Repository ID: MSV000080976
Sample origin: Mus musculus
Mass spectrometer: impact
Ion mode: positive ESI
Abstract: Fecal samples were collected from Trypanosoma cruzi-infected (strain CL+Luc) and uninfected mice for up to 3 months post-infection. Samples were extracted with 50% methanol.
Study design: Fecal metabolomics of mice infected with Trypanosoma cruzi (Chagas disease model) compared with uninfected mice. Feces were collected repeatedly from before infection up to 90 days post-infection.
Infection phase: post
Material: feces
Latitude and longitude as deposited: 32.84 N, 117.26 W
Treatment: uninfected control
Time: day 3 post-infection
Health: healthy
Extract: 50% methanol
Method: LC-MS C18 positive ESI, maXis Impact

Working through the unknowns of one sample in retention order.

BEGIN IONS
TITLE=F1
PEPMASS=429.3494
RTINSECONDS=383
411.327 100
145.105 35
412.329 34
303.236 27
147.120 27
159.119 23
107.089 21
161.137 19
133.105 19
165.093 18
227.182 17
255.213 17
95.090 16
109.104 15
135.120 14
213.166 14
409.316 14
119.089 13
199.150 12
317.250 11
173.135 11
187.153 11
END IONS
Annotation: Low-mass fragments fit 159.119 C12H15+.

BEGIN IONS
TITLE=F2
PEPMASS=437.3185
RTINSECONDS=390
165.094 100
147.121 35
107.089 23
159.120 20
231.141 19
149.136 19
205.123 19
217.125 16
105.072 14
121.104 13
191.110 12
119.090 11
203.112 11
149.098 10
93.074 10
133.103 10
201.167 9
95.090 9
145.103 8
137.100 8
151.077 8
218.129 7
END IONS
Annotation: Low-mass fragments fit 145.103 C11H13+.

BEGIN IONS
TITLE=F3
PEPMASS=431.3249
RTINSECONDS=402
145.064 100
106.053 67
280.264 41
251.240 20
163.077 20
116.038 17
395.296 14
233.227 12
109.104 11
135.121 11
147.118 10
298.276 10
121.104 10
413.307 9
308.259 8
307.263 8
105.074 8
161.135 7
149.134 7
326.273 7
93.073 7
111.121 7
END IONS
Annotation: Low-mass fragments fit 149.134 C11H17+, 147.118 C11H15+.

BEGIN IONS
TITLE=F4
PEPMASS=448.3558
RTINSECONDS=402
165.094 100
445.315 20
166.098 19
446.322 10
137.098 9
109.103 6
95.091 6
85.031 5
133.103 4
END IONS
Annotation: Low-mass fragments fit 137.098 C9H13O+, 109.103 C8H13+.

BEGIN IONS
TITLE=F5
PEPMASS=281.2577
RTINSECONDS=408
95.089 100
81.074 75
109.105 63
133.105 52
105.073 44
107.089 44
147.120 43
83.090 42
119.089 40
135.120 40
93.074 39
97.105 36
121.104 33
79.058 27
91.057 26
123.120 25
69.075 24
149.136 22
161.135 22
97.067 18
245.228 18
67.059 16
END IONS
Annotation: Unassigned.

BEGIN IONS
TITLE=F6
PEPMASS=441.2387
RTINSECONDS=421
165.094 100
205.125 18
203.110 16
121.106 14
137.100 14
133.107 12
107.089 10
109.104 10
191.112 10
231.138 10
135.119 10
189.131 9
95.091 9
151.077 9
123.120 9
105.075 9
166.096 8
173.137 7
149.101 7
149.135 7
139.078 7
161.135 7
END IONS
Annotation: Low-mass fragments fit 149.135 C11H17+, 135.119 C10H15+.

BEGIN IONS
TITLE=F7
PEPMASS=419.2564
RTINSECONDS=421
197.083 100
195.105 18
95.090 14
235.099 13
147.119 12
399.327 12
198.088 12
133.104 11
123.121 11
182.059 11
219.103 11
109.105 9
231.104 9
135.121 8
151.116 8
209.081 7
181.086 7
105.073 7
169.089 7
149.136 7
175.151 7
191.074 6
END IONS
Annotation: Low-mass fragments fit 147.119 C11H15+.

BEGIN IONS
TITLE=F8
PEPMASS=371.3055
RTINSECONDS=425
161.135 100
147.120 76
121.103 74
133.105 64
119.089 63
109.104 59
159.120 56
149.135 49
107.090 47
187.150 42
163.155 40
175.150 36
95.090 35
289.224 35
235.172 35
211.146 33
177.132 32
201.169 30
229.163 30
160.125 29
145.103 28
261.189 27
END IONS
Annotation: Low-mass fragments fit 149.135 C11H17+, 145.103 C11H13+, 121.103 C9H13+.

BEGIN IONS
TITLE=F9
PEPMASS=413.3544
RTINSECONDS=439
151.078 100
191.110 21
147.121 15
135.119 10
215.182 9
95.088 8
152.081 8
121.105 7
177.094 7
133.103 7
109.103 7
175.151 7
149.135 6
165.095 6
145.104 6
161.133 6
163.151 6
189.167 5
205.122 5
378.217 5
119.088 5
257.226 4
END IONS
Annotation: Low-mass fragments fit 163.151 C12H19+, 109.103 C8H13+.

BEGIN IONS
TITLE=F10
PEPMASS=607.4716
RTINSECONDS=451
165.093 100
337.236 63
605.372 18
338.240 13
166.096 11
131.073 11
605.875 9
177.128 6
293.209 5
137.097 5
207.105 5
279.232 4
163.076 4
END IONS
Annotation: Best ion formula, uncertain: C38H64NaO4+. This ion alone may not settle the call.
Annotated peaks: 137.097: C9H13O+; 163.076: C10H11O2+; 165.093: C10H13O2+; 177.128: C12H17O+; 293.209: C16H30NaO3+; 337.236: C18H34NaO4+

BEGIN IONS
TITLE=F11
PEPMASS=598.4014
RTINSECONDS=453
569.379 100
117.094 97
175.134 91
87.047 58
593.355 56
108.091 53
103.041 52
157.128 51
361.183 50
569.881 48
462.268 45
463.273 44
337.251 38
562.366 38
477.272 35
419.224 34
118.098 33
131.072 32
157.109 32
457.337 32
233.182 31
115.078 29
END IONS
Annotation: Low-mass fragments fit 115.078 C6H11O2+.

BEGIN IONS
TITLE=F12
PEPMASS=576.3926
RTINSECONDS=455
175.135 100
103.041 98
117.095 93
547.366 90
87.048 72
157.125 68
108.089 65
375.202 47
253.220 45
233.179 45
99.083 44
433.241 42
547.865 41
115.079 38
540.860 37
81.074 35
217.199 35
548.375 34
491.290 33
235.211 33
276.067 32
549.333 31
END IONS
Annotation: Low-mass fragments fit 157.125 C9H17O2+, 99.083 C6H11O+.

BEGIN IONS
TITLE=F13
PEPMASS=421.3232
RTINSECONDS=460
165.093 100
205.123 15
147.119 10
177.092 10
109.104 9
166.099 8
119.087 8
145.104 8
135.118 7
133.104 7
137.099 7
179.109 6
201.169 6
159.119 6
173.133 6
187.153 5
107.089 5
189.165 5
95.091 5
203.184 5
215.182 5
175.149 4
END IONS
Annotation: Low-mass fragments fit 147.119 C11H15+, 135.118 C10H15+, 119.087 C9H11+.

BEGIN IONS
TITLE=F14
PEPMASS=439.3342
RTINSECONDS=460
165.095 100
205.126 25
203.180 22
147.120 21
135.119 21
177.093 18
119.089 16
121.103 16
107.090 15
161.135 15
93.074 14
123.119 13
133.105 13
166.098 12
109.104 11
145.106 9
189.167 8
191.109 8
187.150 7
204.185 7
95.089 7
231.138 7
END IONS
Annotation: Low-mass fragments fit 121.103 C9H13+.

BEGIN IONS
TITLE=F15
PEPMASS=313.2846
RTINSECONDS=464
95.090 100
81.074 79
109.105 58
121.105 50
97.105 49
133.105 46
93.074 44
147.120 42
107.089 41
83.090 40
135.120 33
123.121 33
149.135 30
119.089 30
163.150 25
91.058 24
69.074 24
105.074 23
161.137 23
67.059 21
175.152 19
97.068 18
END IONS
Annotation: Best ion formula, uncertain: C18H37N2O2+. A better scan would help confirm this. Much of the strong signal is not assigned to this ion.

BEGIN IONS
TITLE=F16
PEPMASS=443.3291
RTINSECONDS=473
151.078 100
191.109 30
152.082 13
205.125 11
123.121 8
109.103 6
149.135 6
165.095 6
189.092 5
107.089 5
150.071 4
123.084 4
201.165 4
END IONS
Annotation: Low-mass fragments fit 149.135 C11H17+, 109.103 C8H13+.

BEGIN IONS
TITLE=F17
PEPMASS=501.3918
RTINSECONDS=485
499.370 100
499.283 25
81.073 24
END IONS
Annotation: Best ion formula, uncertain: C30H54NaO4+. This ion alone may not settle the call.

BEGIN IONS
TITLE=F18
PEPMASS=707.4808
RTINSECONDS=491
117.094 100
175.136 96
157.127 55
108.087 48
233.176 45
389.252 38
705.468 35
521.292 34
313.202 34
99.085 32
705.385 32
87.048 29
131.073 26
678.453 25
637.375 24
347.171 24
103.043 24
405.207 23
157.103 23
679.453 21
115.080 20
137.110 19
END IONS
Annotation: Losses from the precursor: C2H4 to 679.453. Low-mass fragments fit 157.103 C12H13+.

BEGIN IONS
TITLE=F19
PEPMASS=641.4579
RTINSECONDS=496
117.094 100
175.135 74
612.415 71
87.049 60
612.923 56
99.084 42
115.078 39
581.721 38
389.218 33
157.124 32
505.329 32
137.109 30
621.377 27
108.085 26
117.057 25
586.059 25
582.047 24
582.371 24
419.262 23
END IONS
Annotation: Low-mass fragments fit 157.124 C9H17O2+, 137.109 C8H13N2+.

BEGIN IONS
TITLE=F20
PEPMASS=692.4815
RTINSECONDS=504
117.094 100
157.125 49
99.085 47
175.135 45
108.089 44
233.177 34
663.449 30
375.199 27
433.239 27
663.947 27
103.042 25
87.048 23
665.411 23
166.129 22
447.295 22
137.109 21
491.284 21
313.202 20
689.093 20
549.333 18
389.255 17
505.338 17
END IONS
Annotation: Low-mass fragments fit 157.125 C9H17O2+, 137.109 C8H13N2+.

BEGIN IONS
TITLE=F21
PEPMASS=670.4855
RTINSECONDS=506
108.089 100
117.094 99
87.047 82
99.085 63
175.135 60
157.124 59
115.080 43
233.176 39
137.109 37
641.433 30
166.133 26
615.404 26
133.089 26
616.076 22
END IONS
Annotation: Low-mass fragments fit 157.124 C9H17O2+, 137.109 C8H13N2+.

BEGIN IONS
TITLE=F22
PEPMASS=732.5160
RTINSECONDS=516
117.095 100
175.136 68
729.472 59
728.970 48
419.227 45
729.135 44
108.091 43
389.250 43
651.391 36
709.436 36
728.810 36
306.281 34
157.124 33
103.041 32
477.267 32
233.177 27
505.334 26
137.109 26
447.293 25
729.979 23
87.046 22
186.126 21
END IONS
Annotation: Low-mass fragments fit 157.124 C9H17O2+, 137.109 C8H13N2+.
